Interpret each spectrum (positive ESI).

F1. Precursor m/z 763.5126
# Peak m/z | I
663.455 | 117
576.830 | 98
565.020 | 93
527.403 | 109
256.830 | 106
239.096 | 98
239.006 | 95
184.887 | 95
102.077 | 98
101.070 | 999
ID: Tentative composition C42H76KO9+. This ion alone may not settle the call. Much of the strong signal is not assigned to this ion. RT 6.4 min.

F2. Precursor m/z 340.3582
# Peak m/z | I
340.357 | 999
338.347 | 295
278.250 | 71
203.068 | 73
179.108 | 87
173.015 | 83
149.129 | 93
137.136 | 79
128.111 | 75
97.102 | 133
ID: Tentative composition C22H46NO+. This scan alone may not settle the call. RT 6.3 min.

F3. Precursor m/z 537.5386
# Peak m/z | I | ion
537.538 | 999 | C34H69N2O2+ precursor
503.932 | 42 | 
489.806 | 49 | 
304.977 | 43 | 
300.313 | 50 | 
299.305 | 572 | C18H39N2O+
284.327 | 52 | C19H42N+
283.281 | 190 | 
282.280 | 913 | C18H36NO+
281.295 | 347 | C18H37N2+
ID: [M+H]+ of C34H68N2O2; a weak lead is N-[2-(hexadecanoylamino)ethyl]hexadecanamide, CCCCCCCCCCCCCCCC(=O)NCCNC(=O)CCCCCCCCCCCCCCC or something close to it. (p = 0.64). RT 6.0 min.
Chance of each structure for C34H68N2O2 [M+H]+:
  64% N-[2-(hexadecanoylamino)ethyl]hexadecanamide, CCCCCCCCCCCCCCCC(=O)NCCNC(=O)CCCCCCCCCCCCCCC
  36% not listed

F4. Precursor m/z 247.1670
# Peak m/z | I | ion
247.166 | 109 | C12H19N6+ precursor
232.855 | 70 | 
206.145 | 76 | 
160.982 | 70 | 
148.088 | 61 | 
145.026 | 61 | 
135.968 | 68 | 
125.092 | 207 | 
124.088 | 999 | C6H10N3+ loss of C6H9N3
80.946 | 240 | 
ID: Tentative composition C12H19N6+. This scan alone may not settle the call. (p = 0.90). RT 6.7 min.

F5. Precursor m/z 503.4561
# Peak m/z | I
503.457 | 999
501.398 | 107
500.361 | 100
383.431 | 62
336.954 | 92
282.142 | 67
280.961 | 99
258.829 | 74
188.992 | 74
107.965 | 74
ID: Composition C30H60N2NaO2+; not identified further. This ion alone may not settle the call. RT 6.5 min.

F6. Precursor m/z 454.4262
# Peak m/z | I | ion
454.426 | 817 | C28H56NO3+ precursor
437.419 | 603 | 
436.413 | 999 | C28H54NO2+ loss of H2O
270.322 | 254 | 
185.136 | 103 | 
184.136 | 172 | 
166.121 | 367 | C10H16NO+
165.922 | 95 | 
138.130 | 185 | 
80.946 | 187 | 
ID: Tentative composition C28H56NO3+. (p = 0.77). RT 5.9 min.

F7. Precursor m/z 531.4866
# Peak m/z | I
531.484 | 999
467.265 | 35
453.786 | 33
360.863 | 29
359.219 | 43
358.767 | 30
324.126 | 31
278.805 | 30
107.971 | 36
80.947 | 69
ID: Composition C32H64N2NaO2+; not identified further. This ion alone may not settle the call. RT 7.1 min.

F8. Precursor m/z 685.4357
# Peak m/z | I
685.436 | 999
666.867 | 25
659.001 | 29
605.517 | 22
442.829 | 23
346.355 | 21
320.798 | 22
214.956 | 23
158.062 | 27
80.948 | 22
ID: Composition C42H63NaO4P+; not identified further. This ion alone may not settle the call. RT 6.3 min.

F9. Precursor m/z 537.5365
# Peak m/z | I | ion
537.538 | 385 | C34H69N2O2+ precursor
327.328 | 25 | 
300.307 | 118 | 
299.307 | 627 | C18H39N2O+
285.279 | 29 | 
283.283 | 139 | 
282.280 | 999 | C18H36NO+
281.295 | 383 | C18H37N2+
235.982 | 29 | 
132.986 | 27 | 
ID: [M+H]+ of C34H68N2O2; a weak lead is N-[2-(hexadecanoylamino)ethyl]hexadecanamide, CCCCCCCCCCCCCCCC(=O)NCCNC(=O)CCCCCCCCCCCCCCC or something close to it. (p = 0.65). RT 6.0 min.
Chance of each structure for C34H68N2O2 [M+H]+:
  65% N-[2-(hexadecanoylamino)ethyl]hexadecanamide, CCCCCCCCCCCCCCCC(=O)NCCNC(=O)CCCCCCCCCCCCCCC
  35% not listed

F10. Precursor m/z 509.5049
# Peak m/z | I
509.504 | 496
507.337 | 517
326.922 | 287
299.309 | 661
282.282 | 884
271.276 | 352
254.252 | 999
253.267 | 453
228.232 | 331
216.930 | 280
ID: Composition C32H65N2O2+; not identified further. This scan alone may not settle the call. RT 7.1 min.

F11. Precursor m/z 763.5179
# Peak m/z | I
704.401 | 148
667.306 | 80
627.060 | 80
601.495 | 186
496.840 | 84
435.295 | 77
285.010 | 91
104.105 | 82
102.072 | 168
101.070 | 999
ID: Low-mass fragments fit 104.105 C5H14NO+, 101.070 C4H9N2O+. RT 6.4 min.

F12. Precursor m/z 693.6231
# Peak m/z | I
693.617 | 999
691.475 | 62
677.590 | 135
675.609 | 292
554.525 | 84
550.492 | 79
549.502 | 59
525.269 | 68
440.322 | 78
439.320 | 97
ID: Tentative composition C44H82N2NaO2+. This ion alone may not settle the call. RT 5.7 min.

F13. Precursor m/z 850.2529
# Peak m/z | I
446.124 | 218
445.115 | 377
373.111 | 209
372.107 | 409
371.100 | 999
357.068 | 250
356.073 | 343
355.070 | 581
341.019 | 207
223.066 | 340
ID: Reads as siloxane background ion. This scan alone may not settle the call. (p = 0.93). RT 6.8 min.

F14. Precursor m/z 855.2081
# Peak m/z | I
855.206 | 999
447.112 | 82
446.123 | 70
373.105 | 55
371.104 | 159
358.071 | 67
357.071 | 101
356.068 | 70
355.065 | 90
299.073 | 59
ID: Reads as siloxane background ion. This scan alone may not settle the call. (p = 0.93). RT 6.8 min.

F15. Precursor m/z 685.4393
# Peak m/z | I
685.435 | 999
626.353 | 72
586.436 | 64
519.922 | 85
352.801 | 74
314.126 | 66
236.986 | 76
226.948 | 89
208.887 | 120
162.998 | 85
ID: Tentative composition C42H63NaO4P+. This ion alone may not settle the call. RT 7.1 min.

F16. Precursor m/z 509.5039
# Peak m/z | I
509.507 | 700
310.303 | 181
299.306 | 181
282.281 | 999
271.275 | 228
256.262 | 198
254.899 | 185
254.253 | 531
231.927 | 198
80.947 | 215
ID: Composition C32H65N2O2+; not identified further. This scan alone may not settle the call. RT 7.1 min.

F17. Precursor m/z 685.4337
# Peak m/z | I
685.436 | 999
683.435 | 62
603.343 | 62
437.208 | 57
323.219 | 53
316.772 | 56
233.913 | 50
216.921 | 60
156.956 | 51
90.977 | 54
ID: Composition C42H63NaO4P+; not identified further. This ion alone may not settle the call. RT 6.3 min.

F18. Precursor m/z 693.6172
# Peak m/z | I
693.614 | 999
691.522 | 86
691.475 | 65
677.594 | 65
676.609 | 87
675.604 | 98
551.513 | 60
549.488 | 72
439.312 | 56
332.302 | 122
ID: Losses from the precursor: H2O to 675.604. RT 5.8 min.

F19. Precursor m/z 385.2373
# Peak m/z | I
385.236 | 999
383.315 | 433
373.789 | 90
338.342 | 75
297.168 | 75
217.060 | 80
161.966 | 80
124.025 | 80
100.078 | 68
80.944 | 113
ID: Composition C22H34NaO4+; not identified further. This ion alone may not settle the call. RT 5.6 min.

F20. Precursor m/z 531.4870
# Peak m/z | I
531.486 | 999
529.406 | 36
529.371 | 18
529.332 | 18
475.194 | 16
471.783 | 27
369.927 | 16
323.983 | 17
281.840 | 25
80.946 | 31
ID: Composition C32H64N2NaO2+; not identified further. This ion alone may not settle the call. RT 7.1 min.

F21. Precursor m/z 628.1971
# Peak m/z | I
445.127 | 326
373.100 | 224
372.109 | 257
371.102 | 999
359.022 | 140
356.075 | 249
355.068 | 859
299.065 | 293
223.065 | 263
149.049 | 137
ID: Reads as siloxane background ion. This scan alone may not settle the call. (p = 0.93). RT 5.8 min.

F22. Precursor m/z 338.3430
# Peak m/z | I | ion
338.344 | 999 | C22H44NO+ precursor
322.324 | 47 | 
321.316 | 194 | C22H41O+ loss of NH3
303.306 | 59 | C22H39+ loss of H2O + NH3
156.140 | 36 | 
149.131 | 45 | C11H17+ loss of C11H27NO
114.092 | 60 | C6H12NO+
111.118 | 64 | 
111.080 | 37 | C7H11O+
97.100 | 43 | C7H13+
ID: Probably FA 22:1 amide, C22H43NO, as [M+H]+. (p = 0.76). RT 6.0 min.

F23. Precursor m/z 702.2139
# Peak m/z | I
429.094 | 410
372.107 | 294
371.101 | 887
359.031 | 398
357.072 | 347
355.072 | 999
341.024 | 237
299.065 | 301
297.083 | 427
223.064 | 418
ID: Reads as siloxane background ion. This scan alone may not settle the call. (p = 0.93). RT 6.1 min.

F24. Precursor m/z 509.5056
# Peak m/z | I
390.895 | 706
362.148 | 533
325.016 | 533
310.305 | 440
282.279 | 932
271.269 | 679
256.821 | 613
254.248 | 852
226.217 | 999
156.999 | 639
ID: Composition C32H65N2O2+; not identified further. This scan alone may not settle the call. RT 7.1 min.

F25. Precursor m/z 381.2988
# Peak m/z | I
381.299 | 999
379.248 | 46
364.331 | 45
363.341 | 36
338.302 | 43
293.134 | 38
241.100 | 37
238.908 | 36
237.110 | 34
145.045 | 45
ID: Composition C21H42NaO4+; not identified further. This ion alone may not settle the call. RT 5.6 min.

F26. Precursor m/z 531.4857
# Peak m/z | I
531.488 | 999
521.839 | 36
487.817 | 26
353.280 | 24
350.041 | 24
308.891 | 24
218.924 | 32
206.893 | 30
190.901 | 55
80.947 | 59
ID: Composition C32H64N2NaO2+; not identified further. This ion alone may not settle the call. RT 7.1 min.

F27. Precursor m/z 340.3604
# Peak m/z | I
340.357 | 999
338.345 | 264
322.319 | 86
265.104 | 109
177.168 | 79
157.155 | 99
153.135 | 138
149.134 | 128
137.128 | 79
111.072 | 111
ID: Tentative composition C22H46NO+. This scan alone may not settle the call. RT 6.4 min.

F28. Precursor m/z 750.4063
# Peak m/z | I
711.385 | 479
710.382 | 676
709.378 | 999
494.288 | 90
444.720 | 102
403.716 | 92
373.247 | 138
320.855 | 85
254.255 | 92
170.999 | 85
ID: Candidate ion formulas, none certain: C39H60NO13+ (66% of fragment height). RT 6.0 min.

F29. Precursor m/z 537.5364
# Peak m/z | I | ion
537.536 | 639 | C34H69N2O2+ precursor
301.317 | 23 | 
300.315 | 93 | 
299.306 | 459 | C18H39N2O+
283.321 | 24 | 
283.282 | 240 | 
282.280 | 999 | C18H36NO+
281.296 | 298 | C18H37N2+
ID: [M+H]+ of C34H68N2O2; a weak lead is N-[2-(hexadecanoylamino)ethyl]hexadecanamide, CCCCCCCCCCCCCCCC(=O)NCCNC(=O)CCCCCCCCCCCCCCC or something close to it. (p = 0.67). RT 6.1 min.
Chance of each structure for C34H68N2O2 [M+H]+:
  67% N-[2-(hexadecanoylamino)ethyl]hexadecanamide, CCCCCCCCCCCCCCCC(=O)NCCNC(=O)CCCCCCCCCCCCCCC
  33% not listed

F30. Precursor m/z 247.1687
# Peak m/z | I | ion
247.172 | 99 | 
206.178 | 121 | 
178.103 | 99 | 
165.125 | 75 | 
129.946 | 106 | 
124.087 | 999 | C6H10N3+ loss of C6H9N3
93.960 | 75 | 
90.976 | 87 | 
82.944 | 97 | 
80.949 | 435 | 
ID: Tentative composition C12H19N6+. This scan alone may not settle the call. (p = 0.84). RT 6.8 min.

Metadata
Species: Homo sapiens
Instrument: maXis
Study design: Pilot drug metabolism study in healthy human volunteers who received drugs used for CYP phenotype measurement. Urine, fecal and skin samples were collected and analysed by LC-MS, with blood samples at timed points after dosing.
Run details: run type: standard
Title: DrugMetabolism
